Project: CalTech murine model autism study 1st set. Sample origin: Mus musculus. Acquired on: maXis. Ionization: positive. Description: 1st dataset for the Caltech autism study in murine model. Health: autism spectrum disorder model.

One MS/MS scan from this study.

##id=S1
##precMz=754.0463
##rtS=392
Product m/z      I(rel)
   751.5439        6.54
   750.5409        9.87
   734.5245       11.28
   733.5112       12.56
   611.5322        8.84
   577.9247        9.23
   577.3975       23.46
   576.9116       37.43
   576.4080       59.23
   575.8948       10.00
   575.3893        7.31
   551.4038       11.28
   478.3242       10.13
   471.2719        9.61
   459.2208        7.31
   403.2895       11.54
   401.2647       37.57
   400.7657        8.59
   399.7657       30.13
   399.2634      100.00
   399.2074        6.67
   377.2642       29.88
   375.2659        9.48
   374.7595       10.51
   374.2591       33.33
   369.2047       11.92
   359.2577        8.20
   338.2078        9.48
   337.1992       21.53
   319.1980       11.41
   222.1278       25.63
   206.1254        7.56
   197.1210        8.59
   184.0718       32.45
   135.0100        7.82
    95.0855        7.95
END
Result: Fragments with one fitting formula: 95.0855 C7H11+.
